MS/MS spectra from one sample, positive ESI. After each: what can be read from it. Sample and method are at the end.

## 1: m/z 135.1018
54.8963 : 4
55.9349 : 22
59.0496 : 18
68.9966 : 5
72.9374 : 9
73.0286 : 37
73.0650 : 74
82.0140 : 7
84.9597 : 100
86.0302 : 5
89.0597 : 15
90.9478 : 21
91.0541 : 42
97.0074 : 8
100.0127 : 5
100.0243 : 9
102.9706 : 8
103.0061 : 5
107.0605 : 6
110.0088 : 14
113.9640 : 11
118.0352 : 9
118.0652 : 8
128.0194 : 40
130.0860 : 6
Ion C6H15O3+, likely [M+H]+ of C6H14O3; structure open. Some main peaks are unassigned, so the spectrum may be mixed. Elutes at 12 s.

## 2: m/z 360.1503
56.0499 : 21
69.0337 : 18 <C4H5O+>
70.0654 : 46
72.0810 : 44
84.0445 : 25
84.0808 : 66
85.0285 : 100 <C4H5O2+>
86.0965 : 19
97.0285 : 31 <C5H5O2+>
102.0550 : 15
110.0713 : 12
116.0707 : 31
127.0391 : 78 <C6H7O3+>
129.1024 : 59
130.0500 : 20
130.0865 : 23
133.0609 : 14
145.0497 : 65 <C6H9O4+>
147.0765 : 23
148.0605 : 14
163.0600 : 15 <C6H11O5+>
195.0405 : 12
219.1128 : 17
223.0709 : 11
237.0906 : 11
254.1174 : 12
265.1180 : 26
315.1339 : 19
Best ion formula, uncertain: C12H26NO11+. Elutes at 19 s.

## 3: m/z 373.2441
70.0654 : 49 <C4H8N+>
84.0444 : 15 <C4H6NO+>
84.0808 : 74 <C5H10N+>
86.0965 : 100 <C5H12N+>
100.0757 : 13 <C5H10NO+>
102.0551 : 16 <C4H8NO2+>
116.0707 : 17 <C5H10NO2+>
128.0707 : 11 <C6H10NO2+>
129.1025 : 37 <C6H13N2O+>
130.0503 : 16 <C5H8NO3+>
130.0865 : 90 <C6H12NO2+>
132.1022 : 55 <C6H14NO2+>
136.0760 : 42 <C8H10NO+>
137.0794 : 17
147.0764 : 12 <C5H11N2O3+>
147.1130 : 59 <C6H15N2O2+>
148.0605 : 13 <C5H10NO4+>
165.0547 : 34 <C9H9O3+>
166.0580 : 27
182.0815 : 46 <C9H12NO3+>
183.0848 : 29
201.1236 : 36 <C9H17N2O3+>
203.1029 : 17 <C8H15N2O4+>
209.0558 : 24
212.0920 : 12 <C10H14NO4+>
227.0660 : 26
260.1971 : 20 <C12H26N3O3+>
373.2438 : 16 <C17H33N4O5+ (precursor)>
Best ion formula, uncertain: C17H33N4O5+. The call may need more than this one scan. Elutes at 20 s.

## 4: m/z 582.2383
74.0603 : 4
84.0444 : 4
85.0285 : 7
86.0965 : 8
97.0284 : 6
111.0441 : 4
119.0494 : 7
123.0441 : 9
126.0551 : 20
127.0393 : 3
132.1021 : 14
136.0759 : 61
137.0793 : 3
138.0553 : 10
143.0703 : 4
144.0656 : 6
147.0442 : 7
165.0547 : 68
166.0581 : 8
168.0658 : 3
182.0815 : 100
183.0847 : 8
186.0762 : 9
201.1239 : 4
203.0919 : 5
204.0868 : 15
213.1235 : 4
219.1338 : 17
By mass alone: 144.0656 C6H10NO3+, 138.0553 C7H8NO2+, 136.0759 C8H10NO+, 132.1021 C6H14NO2+, 126.0551 C6H8NO2+, 123.0441 C7H7O2+, 97.0284 C5H5O2+, 86.0965 C5H12N+, 85.0285 C4H5O2+. Often a marker: 136.0759 (tyrosine immonium); isomers are possible. Elutes at 21 s.

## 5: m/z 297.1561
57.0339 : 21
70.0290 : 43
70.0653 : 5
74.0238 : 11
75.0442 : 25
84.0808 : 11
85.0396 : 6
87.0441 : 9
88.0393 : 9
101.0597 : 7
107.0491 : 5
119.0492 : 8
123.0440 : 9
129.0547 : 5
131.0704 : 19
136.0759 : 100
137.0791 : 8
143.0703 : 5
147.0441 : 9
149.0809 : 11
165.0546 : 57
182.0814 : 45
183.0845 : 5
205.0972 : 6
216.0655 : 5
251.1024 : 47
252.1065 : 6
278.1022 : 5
Ranked ion formulas (unconfirmed): C13H21N4O4+ 0.11. By mass alone: 149.0809 C6H13O4+, 136.0759 C8H10NO+, 131.0704 C6H11O3+, 123.0440 C7H7O2+, 107.0491 C7H7O+, 101.0597 C5H9O2+, 88.0393 C3H6NO2+, 87.0441 C4H7O2+, 85.0396 C3H5N2O+, 84.0808 C5H10N+, 75.0442 C3H7O2+, 74.0238 C2H4NO2+, 70.0653 C4H8N+, 70.0290 C3H4NO+, 57.0339 C3H5O+. Often a marker: 136.0759 (tyrosine immonium); isomers are possible. Elutes at 29 s.

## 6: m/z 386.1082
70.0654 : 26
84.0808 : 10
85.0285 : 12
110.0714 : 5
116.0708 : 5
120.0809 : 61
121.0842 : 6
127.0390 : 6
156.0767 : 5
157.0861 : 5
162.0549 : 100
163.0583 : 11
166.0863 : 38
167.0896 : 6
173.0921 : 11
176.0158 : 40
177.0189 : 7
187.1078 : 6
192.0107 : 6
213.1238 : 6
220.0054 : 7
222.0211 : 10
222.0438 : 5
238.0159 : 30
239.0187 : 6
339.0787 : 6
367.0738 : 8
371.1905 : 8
By mass alone: 173.0921 C7H13N2O3+, 166.0863 C9H12NO2+, 127.0390 C6H7O3+, 120.0809 C8H10N+, 110.0714 C5H8N3+, 85.0285 C4H5O2+, 84.0808 C5H10N+, 70.0654 C4H8N+. Often a marker: 120.0809 (phenylalanine immonium), 70.0654 (proline immonium); isomers are possible. Elutes at 30 s.

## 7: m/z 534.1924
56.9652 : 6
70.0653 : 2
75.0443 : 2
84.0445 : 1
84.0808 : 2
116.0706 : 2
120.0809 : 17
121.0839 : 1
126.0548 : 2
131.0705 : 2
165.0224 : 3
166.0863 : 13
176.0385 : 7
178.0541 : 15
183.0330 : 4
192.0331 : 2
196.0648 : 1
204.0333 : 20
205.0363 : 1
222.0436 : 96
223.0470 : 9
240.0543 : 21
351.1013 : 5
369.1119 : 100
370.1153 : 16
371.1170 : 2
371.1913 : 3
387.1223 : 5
By mass alone: 166.0863 C9H12NO2+, 120.0809 C8H10N+. Often a marker: 120.0809 (phenylalanine immonium); isomers are possible. Elutes at 31 s.

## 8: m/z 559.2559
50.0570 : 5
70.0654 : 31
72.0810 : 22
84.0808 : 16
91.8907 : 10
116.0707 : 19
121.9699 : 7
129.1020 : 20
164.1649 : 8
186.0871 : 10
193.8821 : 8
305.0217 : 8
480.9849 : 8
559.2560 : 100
By mass alone: 129.1020 C6H13N2O+, 116.0707 C5H10NO2+, 84.0808 C5H10N+, 72.0810 C4H10N+, 70.0654 C4H8N+. Often a marker: 84.0808 (lysine or pipecolate immonium), 70.0654 (proline immonium); isomers are possible. Elutes at 34 s.

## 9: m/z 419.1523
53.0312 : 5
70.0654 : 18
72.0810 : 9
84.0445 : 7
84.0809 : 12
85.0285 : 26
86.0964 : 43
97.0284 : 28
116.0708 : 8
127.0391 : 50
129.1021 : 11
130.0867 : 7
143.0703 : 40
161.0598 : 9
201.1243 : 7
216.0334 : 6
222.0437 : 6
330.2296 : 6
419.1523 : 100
Ranked ion formulas (unconfirmed): C14H23N6O9+ 0.29. By mass alone: 143.0703 C7H11O3+, 130.0867 C6H12NO2+, 129.1021 C6H13N2O+, 127.0391 C6H7O3+, 116.0708 C5H10NO2+, 97.0284 C5H5O2+, 86.0964 C5H12N+, 85.0285 C4H5O2+, 84.0809 C5H10N+, 84.0445 C4H6NO+, 72.0810 C4H10N+, 70.0654 C4H8N+. Often a marker: 86.0964 (leucine or isoleucine immonium), 84.0809 (lysine or pipecolate immonium), 70.0654 (proline immonium); isomers are possible. Elutes at 37 s.

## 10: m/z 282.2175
70.0654 : 1
73.0286 : 1
84.0808 : 12 <C5H10N+>
85.0842 : 1
86.0964 : 2 <C5H12N+>
87.0440 : 1
89.0596 : 2
110.0837 : 1
124.0873 : 1
130.0497 : 1
130.0865 : 2 <C6H12NO2+>
133.0862 : 1
134.0966 : 1
136.0760 : 1
142.0975 : 1
151.1231 : 1
153.1386 : 27 <C9H17N2+>
154.1418 : 3
163.0857 : 1
165.1384 : 1
221.2011 : 5 <C14H25N2+>
223.1073 : 1
237.1960 : 40 <C14H25N2O+>
238.1993 : 6
264.1712 : 1
266.1384 : 1
266.1859 : 2 <C14H24N3O2+>
282.2174 : 100 <C15H28N3O2+ (precursor)>
Best ion formula, uncertain: C15H28N3O2+. Elutes at 44 s.

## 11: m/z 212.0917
70.0654 : 32 <C4H8N+>
72.0811 : 5 <C4H10N+>
76.0461 : 3
83.0216 : 4
85.0648 : 4
87.0441 : 49 <C4H7O2+>
88.0756 : 13 <C4H10NO+>
89.0596 : 16 <C4H9O2+>
116.0706 : 8 <C5H10NO2+>
120.0807 : 3
125.1072 : 4
126.0551 : 100 <C6H8NO2+>
127.0581 : 4
130.0504 : 6 <C5H8NO3+>
133.0861 : 7
136.0760 : 3
148.0951 : 4
149.0602 : 4 <C9H9O2+>
151.0990 : 7
166.0976 : 11
167.0706 : 20 <C9H11O3+>
168.0738 : 5
168.1131 : 6
180.0633 : 4
185.1031 : 8
194.1172 : 5
195.1230 : 14
212.0918 : 78 <C10H14NO4+ (precursor)>
Ion C10H14NO4+, likely [M+H]+ of C10H13NO4; structure open. Elutes at 46 s.
Ranked candidates for C10H13NO4 [M+H]+: 4-(3-hydroxy-2-methyl-4-oxo-1-pyridinyl)butanoic acid, Cc1c(O)c(=O)ccn1CCCC(=O)O (16%); none of these (84%)

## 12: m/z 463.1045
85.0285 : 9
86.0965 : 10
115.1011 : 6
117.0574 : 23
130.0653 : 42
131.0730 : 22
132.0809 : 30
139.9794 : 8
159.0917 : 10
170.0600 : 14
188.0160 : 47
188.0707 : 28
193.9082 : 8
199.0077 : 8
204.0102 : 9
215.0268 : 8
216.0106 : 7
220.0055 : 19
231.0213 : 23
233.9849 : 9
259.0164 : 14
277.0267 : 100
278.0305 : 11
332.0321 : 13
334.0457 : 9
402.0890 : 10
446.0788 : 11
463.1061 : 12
Precursor loses NH3 to 446.0788. By mass alone: 159.0917 C10H11N2+, 132.0809 C9H10N+, 130.0653 C9H8N+, 86.0965 C5H12N+, 85.0285 C4H5O2+. Often a marker: 130.0653 (indole methylene); isomers are possible. Elutes at 65 s.

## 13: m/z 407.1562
88.0393 : 9 <C3H6NO2+>
90.9766 : 8
97.0397 : 6 <C4H5N2O+>
104.8738 : 5
130.0652 : 23 <C9H8N+>
132.0810 : 61 <C9H10N+>
133.0843 : 7
137.0265 : 5
143.0453 : 84 <C5H7N2O3+>
144.0486 : 8
158.0838 : 22 <C10H10N2+•>
159.0917 : 23 <C10H11N2+>
169.0760 : 19 <C11H9N2+>
170.0607 : 8 <C11H8NO+>
187.0867 : 51 <C11H11N2O+>
188.0902 : 6
211.9248 : 6
239.0813 : 15 <C14H11N2O2+>
256.1080 : 12 <C14H14N3O2+>
260.0877 : 7 <C9H14N3O6+>
267.0765 : 7 <C15H11N2O3+>
274.1183 : 100 <C14H16N3O3+>
275.1215 : 17
284.1028 : 38 <C15H14N3O3+>
285.1064 : 9
302.1135 : 35 <C15H16N3O4+>
381.4325 : 6
389.1456 : 7 <C18H21N4O6+>
Likely NC(CC(=O)O)C(=O)NC(Cc1c[nH]c2ccccc12)C(=O)NC(CO)C(=O)O or a close isomer (C18H22N4O7, [M+H]+). Likely class: Polypeptides. Elutes at 78 s.
Ranked candidates for C18H22N4O7 [M+H]+: NC(CC(=O)O)C(=O)NC(Cc1c[nH]c2ccccc12)C(=O)NC(CO)C(=O)O (70%); none of these (30%)

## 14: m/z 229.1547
63.9095 : 4
70.0654 : 20 <C4H8N+>
72.0810 : 11 <C4H10N+>
84.9598 : 11
85.0397 : 11 <C3H5N2O+>
86.0965 : 54 <C5H12N+>
91.8913 : 10
93.1267 : 5
113.0347 : 11 <C4H5N2O2+>
116.0707 : 100 <C5H10NO2+>
138.0916 : 42 <C8H12NO+>
139.0951 : 5
141.1025 : 22 <C7H13N2O+>
156.0488 : 6
160.1116 : 5
166.0864 : 21 <C9H12NO2+>
169.0973 : 26 <C8H13N2O2+>
174.9005 : 5
184.0968 : 28 <C9H14NO3+>
186.8050 : 6
192.9111 : 11
211.1082 : 48
212.0916 : 7
229.1548 : 35 <C11H21N2O3+ (precursor)>
Ion C11H21N2O3+, likely [M+H]+ of C11H20N2O3; structure open. Elutes at 79 s.
Ranked candidates for C11H20N2O3 [M+H]+: Leucylproline, CC(C)CC(N)C(=O)N1CCCC1C(=O)O (30%); H-Ile-Pro-OH, CCC(C)C(N)C(=O)N1CCCC1C(=O)O (15%); none of these (55%)

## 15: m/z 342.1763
70.0654 : 73
84.0807 : 27
85.0285 : 11 <C4H5O2+>
86.0965 : 26
89.0598 : 23 <C4H9O2+>
91.8900 : 12
91.8925 : 17
99.0805 : 12 <C6H11O+>
103.0389 : 11 <C4H7O3+>
109.0650 : 10 <C7H9O+>
110.0714 : 10
116.0707 : 59
117.0911 : 100 <C6H13O2+>
118.0946 : 13
127.0755 : 41 <C7H11O2+>
133.0861 : 14 <C6H13O3+>
142.0866 : 13
144.0809 : 35
163.0966 : 20 <C7H15O4+>
169.1291 : 10
201.1238 : 30
209.1652 : 11
229.1183 : 10
229.1546 : 23
232.9770 : 18
283.1643 : 25
320.0082 : 11
320.9930 : 14
Composition C13H28NO9+; not identified further. This scan alone may not settle the call. Elutes at 119 s.

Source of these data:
Source: Homo sapiens
Instrument: Q Exactive
Study design: The design supports comparisons over treatment time and between disease groups.
Preparation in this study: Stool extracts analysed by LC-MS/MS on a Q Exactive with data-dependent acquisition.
This injection: clinical group: Crohn's disease; time: week 6; material: feces
Title: Untargeted Metabolomics Samples UCSD
